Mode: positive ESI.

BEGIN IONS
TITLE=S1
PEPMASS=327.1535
250.105 100 C13H16NO4+ (loss of C2H7NO2)
222.110 96 C12H16NO3+
274.105 39 C15H16NO4+ (loss of 2 H2O + NH3)
178.121 38 C11H16NO+
292.116 35 C15H18NO5+ (loss of H2O + NH3)
224.126 33 C12H18NO3+
264.121 29 C14H18NO4+ (loss of CH5NO2)
166.049 17 C8H8NO3+
194.115 17 C11H16NO2+
249.120 15 C13H17N2O3+ (loss of C2H6O3)
160.038 14 C9H6NO2+
123.043 13 C7H7O2+
251.110 13
237.120 12 C12H17N2O3+ (loss of C3H6O3)
150.054 11 C8H8NO2+
223.114 10
135.053 9 C7H7N2O+
136.037 9 C7H6NO2+
232.092 9
122.061 8 C7H8NO+
234.113 7
293.119 7
267.131 6 C13H19N2O4+ (loss of C2H4O2)
136.076 6 C8H10NO+
138.052 6 C7H8NO2+
108.043 6 C6H6NO+
246.111 6 C14H16NO3+ (loss of CH7NO3)
132.043 6 C8H6NO+
220.132 5 C13H18NO2+
150.126 5 C10H16N+
179.124 5
203.117 5 C12H15N2O+
248.089 5 C13H14NO4+ (loss of C2H9NO2)
147.052 5
248.127 5 C14H18NO3+ (loss of CH5NO3)
225.130 5
END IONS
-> Ion C15H23N2O6+, likely [M+H]+ of C15H22N2O6; structure open. Retention time: 3.1 min.

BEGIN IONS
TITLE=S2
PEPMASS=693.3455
693.345 100 precursor
293.184 45 C16H25N2O3+ from *CCCCNCCCNC(=O)CCc1ccc(O)c(O)c1
222.110 35 C12H16NO3+
531.315 26
220.095 19 C12H14NO3+
532.318 9
163.037 8 C9H7O3+ caffeoyl acylium
294.186 8
291.168 6 C16H23N2O3+
223.113 5
457.231 3
513.302 3
221.126 3 C12H17N2O2+
221.097 2
455.216 2
529.297 2
678.335 2
END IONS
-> Likely O=C(C=Cc1ccc(O)c(O)c1)NCCCN(CCCCNCCCNC(=O)CCc1ccc(O)c(O)c1)C(=O)CCc1ccc(O)c(O)c1 (C37H48N4O9, [M+H]+). Class: Phenols. Retention time: 3.3 min.
Candidates for C37H48N4O9 [M+H]+, with the chance of each: O=C(C=Cc1ccc(O)c(O)c1)NCCCN(CCCCNCCCNC(=O)CCc1ccc(O)c(O)c1)C(=O)CCc1ccc(O)c(O)c1 0.74 | not listed 0.26

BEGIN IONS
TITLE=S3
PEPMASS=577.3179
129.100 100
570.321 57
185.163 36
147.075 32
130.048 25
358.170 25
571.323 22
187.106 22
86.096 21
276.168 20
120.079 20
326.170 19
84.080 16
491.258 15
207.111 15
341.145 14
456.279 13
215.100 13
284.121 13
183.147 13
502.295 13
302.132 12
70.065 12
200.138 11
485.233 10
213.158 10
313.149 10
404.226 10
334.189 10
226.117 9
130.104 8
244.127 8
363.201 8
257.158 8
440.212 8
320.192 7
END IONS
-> Fragments with one fitting formula: 86.096 C5H12N+, 84.080 C5H10N+, 70.065 C4H8N+. Often a marker: 86.096 (leucine or isoleucine immonium), 84.080 (lysine or pipecolate immonium); isomers are possible. Retention time: 3.4 min.

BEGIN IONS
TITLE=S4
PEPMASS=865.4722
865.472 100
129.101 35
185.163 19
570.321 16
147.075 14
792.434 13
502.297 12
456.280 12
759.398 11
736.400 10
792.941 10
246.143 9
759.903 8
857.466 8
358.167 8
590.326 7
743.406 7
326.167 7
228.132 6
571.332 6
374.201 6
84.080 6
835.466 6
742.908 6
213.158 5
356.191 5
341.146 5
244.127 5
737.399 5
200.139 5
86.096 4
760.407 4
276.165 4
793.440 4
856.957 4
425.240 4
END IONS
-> Fragments with one fitting formula: 86.096 C5H12N+, 84.080 C5H10N+. Often a marker: 84.080 (lysine or pipecolate immonium); isomers are possible. Retention time: 3.4 min.

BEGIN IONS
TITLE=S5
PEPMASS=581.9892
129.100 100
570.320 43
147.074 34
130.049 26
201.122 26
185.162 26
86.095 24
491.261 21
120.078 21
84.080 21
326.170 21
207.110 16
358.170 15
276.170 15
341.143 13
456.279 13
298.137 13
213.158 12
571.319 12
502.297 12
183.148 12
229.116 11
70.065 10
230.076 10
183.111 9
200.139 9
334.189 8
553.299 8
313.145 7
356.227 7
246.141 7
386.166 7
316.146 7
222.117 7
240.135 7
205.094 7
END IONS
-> Fragments with one fitting formula: 86.095 C5H12N+, 84.080 C5H10N+, 70.065 C4H8N+. Often a marker: 86.095 (leucine or isoleucine immonium), 84.080 (lysine or pipecolate immonium); isomers are possible. Retention time: 3.5 min.

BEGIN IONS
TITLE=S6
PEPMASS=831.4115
831.413 100 precursor
829.390 11
293.182 10
222.112 10 C12H16NO3+
435.165 4
358.161 4
429.238 3
457.236 3
249.097 3
120.080 3 C8H10N+
531.316 3
320.133 3
177.057 2
695.359 2
159.091 2 C10H11N2+
359.167 2
147.043 2 C9H7O2+
221.093 2 C16H13O+
294.184 2
828.321 2
136.075 2 C8H10NO+
223.114 2
463.675 2
828.382 2
829.316 2
147.073 1
130.049 1 C5H8NO3+
430.233 1
END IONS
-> Ion formula probably C45H59N4O11+. Retention time: 3.6 min.

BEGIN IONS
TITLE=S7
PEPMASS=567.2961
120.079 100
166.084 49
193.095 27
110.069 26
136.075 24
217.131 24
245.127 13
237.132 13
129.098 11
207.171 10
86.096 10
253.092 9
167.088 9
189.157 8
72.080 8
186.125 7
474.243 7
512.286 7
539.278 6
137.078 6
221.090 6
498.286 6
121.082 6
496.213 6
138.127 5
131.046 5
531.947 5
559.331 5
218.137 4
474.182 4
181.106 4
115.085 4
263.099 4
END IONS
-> Fragments with one fitting formula: 86.096 C5H12N+, 72.080 C4H10N+. Retention time: 4.2 min.

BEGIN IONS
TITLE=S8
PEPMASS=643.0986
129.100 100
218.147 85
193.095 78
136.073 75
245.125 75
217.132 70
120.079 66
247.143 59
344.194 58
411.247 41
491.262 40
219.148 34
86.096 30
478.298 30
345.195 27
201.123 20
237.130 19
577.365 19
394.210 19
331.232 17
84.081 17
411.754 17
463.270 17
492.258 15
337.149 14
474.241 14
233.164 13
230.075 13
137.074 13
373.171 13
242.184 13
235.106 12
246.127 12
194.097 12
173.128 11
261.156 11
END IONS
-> Fragments with one fitting formula: 86.096 C5H12N+, 84.081 C5H10N+. Often a marker: 86.096 (leucine or isoleucine immonium), 84.081 (lysine or pipecolate immonium); isomers are possible. Retention time: 4.3 min.

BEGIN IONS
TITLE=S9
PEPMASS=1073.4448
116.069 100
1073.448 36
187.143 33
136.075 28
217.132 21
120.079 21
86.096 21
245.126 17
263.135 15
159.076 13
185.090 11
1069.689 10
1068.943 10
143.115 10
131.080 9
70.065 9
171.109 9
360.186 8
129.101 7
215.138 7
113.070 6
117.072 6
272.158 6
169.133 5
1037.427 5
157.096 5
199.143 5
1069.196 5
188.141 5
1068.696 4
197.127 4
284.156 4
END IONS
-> Fragments with one fitting formula: 116.069 C5H10NO2+, 86.096 C5H12N+, 70.065 C4H8N+. Often a marker: 86.096 (leucine or isoleucine immonium); isomers are possible. Retention time: 4.5 min.

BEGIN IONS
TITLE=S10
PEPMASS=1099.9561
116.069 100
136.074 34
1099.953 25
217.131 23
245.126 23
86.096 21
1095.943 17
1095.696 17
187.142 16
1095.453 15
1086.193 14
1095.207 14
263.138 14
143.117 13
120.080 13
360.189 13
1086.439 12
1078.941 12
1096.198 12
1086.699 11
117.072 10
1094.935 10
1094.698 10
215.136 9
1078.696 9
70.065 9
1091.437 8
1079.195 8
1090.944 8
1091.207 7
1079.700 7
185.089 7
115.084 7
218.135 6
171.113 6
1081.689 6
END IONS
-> Fragments with one fitting formula: 116.069 C5H10NO2+, 115.084 C5H11N2O+, 86.096 C5H12N+, 70.065 C4H8N+. Often a marker: 86.096 (leucine or isoleucine immonium); isomers are possible. Retention time: 4.5 min.

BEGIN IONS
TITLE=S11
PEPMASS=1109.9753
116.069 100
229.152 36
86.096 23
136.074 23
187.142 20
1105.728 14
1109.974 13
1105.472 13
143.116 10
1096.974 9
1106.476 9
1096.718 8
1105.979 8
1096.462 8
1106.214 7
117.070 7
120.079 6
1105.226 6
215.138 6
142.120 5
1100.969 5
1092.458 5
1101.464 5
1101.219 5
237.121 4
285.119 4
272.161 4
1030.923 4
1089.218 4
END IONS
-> Fragments with one fitting formula: 116.069 C5H10NO2+, 86.096 C5H12N+. Often a marker: 86.096 (leucine or isoleucine immonium); isomers are possible. Retention time: 4.7 min.

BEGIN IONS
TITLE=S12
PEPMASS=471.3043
102.090 100 C5H12NO+
471.304 79 precursor
123.115 46 C9H15+
128.107 14 C7H14NO+
302.194 10 C15H28NO5+
103.095 7
184.166 6
81.070 6 C6H9+
424.302 5
END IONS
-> Ion C24H43N2O7+, likely [M+H]+ of C24H42N2O7; structure open. Retention time: 4.7 min.

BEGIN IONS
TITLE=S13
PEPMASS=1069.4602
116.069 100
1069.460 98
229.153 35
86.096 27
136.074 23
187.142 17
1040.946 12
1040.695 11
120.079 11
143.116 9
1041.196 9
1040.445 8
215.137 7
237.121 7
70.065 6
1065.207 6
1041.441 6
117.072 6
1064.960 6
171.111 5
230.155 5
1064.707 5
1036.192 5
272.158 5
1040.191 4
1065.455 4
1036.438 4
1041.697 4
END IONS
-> Fragments with one fitting formula: 116.069 C5H10NO2+, 86.096 C5H12N+, 70.065 C4H8N+. Often a marker: 86.096 (leucine or isoleucine immonium); isomers are possible. Retention time: 4.7 min.

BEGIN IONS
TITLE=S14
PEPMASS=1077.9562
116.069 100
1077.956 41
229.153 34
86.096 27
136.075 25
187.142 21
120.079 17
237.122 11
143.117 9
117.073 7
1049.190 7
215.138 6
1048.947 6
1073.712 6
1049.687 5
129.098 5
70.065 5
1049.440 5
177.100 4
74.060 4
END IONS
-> Fragments with one fitting formula: 116.069 C5H10NO2+, 86.096 C5H12N+. Often a marker: 86.096 (leucine or isoleucine immonium); isomers are possible. Retention time: 4.8 min.

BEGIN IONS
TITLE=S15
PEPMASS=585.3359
216.121 100 C10H18NO4+
585.338 17 precursor
159.064 12 C7H11O4+
123.115 12 C9H15+
217.122 8
176.092 5 C7H14NO4+
END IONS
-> Ion formula probably C29H49N2O10+. Retention time: 5.2 min.

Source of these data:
Species: Solanum tuberosum
Mass spectrometer: maXis
Preparation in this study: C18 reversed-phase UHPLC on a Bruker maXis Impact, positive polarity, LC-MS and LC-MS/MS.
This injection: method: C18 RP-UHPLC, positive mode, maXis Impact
Data set: Food potato 2018
